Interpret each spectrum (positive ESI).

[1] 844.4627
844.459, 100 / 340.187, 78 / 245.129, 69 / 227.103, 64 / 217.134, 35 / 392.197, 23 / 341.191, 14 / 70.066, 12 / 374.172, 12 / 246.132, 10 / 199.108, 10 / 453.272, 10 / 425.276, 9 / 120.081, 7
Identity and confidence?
Small ions: 120.081 C8H10N+, 70.066 C4H8N+. Commonly read as 70.066 (proline immonium), though other structures fit. Retention 8.0 min.

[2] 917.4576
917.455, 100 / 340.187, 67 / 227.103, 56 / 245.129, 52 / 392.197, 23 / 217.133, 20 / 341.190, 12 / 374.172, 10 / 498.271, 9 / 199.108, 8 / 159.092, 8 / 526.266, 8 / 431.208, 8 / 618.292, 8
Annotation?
No confident match or formula. Retention 8.4 min.

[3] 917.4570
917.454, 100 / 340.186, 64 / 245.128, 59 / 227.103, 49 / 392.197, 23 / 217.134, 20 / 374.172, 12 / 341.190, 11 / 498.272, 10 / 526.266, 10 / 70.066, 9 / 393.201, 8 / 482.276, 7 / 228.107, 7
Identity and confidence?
Small ions: 70.066 C4H8N+. Retention 8.4 min.

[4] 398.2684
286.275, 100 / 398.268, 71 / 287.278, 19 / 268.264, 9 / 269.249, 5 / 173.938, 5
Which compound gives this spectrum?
Best ion formula, uncertain: C25H36NO3+. This scan alone may not settle the call. Some main peaks are unassigned, so the spectrum may be mixed. Retention 8.3 min.

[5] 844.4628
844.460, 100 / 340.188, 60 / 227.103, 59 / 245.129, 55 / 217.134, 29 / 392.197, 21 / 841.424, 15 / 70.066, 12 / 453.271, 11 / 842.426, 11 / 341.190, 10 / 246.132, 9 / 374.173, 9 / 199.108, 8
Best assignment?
Small ions: 70.066 C4H8N+. Commonly read as 70.066 (proline immonium), though other structures fit. Retention 8.0 min.

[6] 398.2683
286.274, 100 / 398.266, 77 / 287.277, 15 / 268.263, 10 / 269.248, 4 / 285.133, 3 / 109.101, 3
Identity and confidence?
Ranked ion formulas (unconfirmed): C18H41NO6P+ (score 0.27, explains 83%). Retention 8.2 min.

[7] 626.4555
626.453, 100 (C37H60N3O5+ (precursor)) / 608.444, 16 (C37H58N3O4+ loss of H2O) / 173.937, 8 / 171.940, 8 / 609.448, 8 / 137.082, 4 / 122.071, 4 (C6H8N3+)
What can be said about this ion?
C37H60N3O5+; most likely C37H59N3O5 as [M+H]+. No structure assigned. This scan alone may not settle the call. (p = 0.82). Retention 7.7 min.
Candidates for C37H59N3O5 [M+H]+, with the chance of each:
- CCCCCC1C=CC(CCCCCC(C(=O)O)C(O)CCC2(O)CC(CC3=CCNC(N)=C3)CC2Cc2ccc[nH]2)C(O)C1: 0.31
- CCCCCC1C=CC(CCCCCC(C(=O)O)C(O)C2C=CC3C(Cc4ccnc(N)c4)C(CNCC)CC3(O)C2)C(O)C1: 0.06
- not listed: 0.63

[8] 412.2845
119.086, 100 (C9H11+) / 300.289, 26 / 412.281, 24 (C26H38NO3+ (precursor)) / 135.080, 11 (C9H11O+) / 107.086, 6 (C8H11+) / 120.089, 5 / 301.293, 5 / 282.279, 3 / 91.055, 3
Identity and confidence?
Best ion formula, uncertain: C26H38NO3+. Another ion of the same compound would help confirm this. (p = 0.63). Retention 8.7 min.

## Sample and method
Source: Axinella (sponge)
Preparation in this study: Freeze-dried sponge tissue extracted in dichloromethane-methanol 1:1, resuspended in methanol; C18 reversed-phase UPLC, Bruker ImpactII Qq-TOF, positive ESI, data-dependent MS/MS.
Extract: dichloromethane-methanol (1:1)
Setting: Solomon Islands
Material: frozen sponge tissue
Method: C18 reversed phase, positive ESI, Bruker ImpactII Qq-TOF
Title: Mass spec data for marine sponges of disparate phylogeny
